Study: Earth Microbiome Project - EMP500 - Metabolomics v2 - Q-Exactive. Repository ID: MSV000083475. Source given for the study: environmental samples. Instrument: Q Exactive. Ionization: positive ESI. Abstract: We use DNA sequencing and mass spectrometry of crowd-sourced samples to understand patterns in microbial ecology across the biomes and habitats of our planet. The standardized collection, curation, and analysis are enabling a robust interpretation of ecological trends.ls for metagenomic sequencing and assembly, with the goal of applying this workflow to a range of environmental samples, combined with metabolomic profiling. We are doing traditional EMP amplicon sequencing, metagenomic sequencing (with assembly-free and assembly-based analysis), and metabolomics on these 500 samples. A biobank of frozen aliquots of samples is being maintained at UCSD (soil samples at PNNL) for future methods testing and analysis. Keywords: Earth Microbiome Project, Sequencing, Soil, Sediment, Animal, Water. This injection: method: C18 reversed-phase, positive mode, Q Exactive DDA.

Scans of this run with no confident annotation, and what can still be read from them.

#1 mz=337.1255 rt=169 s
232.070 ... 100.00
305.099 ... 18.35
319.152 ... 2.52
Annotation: Likely formula C15H22O7 ([M+Na]+, ion C15H22NaO7+).
Peaks: 232.070 C11H13NaO4+• | 305.099 C14H18NaO6+ (loss of CH4O)
Ranked candidates for C15H22O7 [M+Na]+: COc1cc(C=CCO)cc(OC)c1OC(CO)C(O)CO (in silico), p=0.18 | not listed, p=0.82

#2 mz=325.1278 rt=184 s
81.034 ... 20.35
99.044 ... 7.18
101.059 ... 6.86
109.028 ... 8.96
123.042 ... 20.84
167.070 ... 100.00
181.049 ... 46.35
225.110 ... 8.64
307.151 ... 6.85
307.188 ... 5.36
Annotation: Ion formula probably C16H21O7+.
Peaks: 81.034 C5H5O+ | 99.044 C5H7O2+ | 101.059 C5H9O2+ | 109.028 C6H5O2+ | 167.070 C9H11O3+ (loss of C7H10O4) | 181.049 C9H9O4+ (loss of C7H12O3)

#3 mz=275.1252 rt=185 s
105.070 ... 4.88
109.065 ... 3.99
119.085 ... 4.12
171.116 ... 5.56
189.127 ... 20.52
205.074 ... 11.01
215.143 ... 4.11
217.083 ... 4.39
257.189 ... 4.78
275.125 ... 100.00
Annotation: Ion formula probably C14H20NaO4+.
Peaks: 105.070 C8H9+ (loss of C6H11NaO4) | 109.065 C7H9O+ (loss of C7H11NaO3) | 119.085 C9H11+ (loss of C5H9NaO4) | 171.116 C13H15+ (loss of CH5NaO4) | 189.127 C13H17O+ (loss of CH3NaO3) | 217.083 C11H14NaO3+ (loss of C3H6O) | 275.125 C14H20NaO4+ precursor

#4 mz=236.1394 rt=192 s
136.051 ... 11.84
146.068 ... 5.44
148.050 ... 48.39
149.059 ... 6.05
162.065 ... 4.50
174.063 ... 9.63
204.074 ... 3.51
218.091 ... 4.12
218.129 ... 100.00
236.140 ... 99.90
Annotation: [M+H]+ of C12H17N3O2; best candidate, uncertain: 3,N4-Hydroxy-epoxyoctenal-cytosine, CCCCCC(O)c1cnc2cc[nH]c(=O)n12.
Peaks: 136.051 C6H6N3O+ (loss of C6H12O) | 148.050 C7H6N3O+ (loss of C5H12O) | 162.065 C8H8N3O+ (loss of C4H10O) | 218.129 C12H16N3O+ (loss of H2O) | 236.140 C12H18N3O2+ precursor
Ranked candidates for C12H17N3O2 [M+H]+: 3,N4-Hydroxy-epoxyoctenal-cytosine, CCCCCC(O)c1cnc2cc[nH]c(=O)n12, p=0.59 | CCC(CO)CCc1c[nH]c2c(=O)[nH]cnc12, p=0.09 | CCC(O)CCCc1c[nH]c2c(=O)[nH]cnc12, p=0.06 | not listed, p=0.26

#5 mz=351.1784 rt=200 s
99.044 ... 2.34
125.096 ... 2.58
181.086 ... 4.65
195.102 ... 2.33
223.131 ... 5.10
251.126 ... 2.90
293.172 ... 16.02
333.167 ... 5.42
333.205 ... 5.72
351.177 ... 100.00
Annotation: Likely formula C17H28O6 ([M+Na]+, ion C17H28NaO6+).
Peaks: 99.044 C5H7O2+ | 125.096 C8H13O+ | 181.086 C10H13O3+ (loss of C7H15NaO3) | 195.102 C11H15O3+ (loss of C6H13NaO3) | 223.131 C11H20NaO3+ (loss of C6H8O3) | 251.126 C12H20NaO4+ (loss of C5H8O2) | 293.172 C15H26NaO4+ (loss of C2H2O2) | 333.167 C17H26NaO5+ (loss of H2O) | 351.177 C17H28NaO6+ precursor

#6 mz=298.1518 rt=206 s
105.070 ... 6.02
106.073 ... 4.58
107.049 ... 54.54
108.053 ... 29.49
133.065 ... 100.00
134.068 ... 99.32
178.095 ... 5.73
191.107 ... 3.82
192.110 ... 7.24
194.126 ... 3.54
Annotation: Ion formula probably C19H21O3+. The selected precursor is its M+1 isotope peak.

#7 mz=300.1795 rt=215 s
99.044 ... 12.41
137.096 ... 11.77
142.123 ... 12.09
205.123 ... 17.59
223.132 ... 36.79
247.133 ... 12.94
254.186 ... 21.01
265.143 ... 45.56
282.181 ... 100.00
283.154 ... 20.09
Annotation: Likely formula C15H22O5 ([M+NH4]+, ion C15H26NO5+). A better scan would help confirm this.
Peaks: 99.044 C5H7O2+ | 137.096 C9H13O+ (loss of C6H13NO4) | 205.123 C13H17O2+ (loss of C2H9NO3) | 223.132 C13H19O3+ (loss of C2H7NO2) | 247.133 C15H19O3+ (loss of 2 H2O + NH3) | 265.143 C15H21O4+ (loss of H2O + NH3) | 283.154 C15H23O5+ (loss of NH3)

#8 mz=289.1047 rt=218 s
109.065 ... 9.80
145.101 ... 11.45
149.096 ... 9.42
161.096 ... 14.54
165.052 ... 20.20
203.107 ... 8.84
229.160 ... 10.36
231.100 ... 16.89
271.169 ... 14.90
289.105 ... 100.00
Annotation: Likely formula C14H18O5 ([M+Na]+, ion C14H18NaO5+).
Peaks: 109.065 C7H9O+ (loss of C7H9NaO4) | 145.101 C11H13+ (loss of C3H5NaO5) | 149.096 C10H13O+ (loss of C4H5NaO4) | 161.096 C11H13O+ (loss of C3H5NaO4) | 165.052 C7H10NaO3+ (loss of C7H8O2) | 203.107 C13H15O2+ (loss of CH3NaO3) | 231.100 C12H16NaO3+ (loss of C2H2O2) | 289.105 C14H18NaO5+ precursor
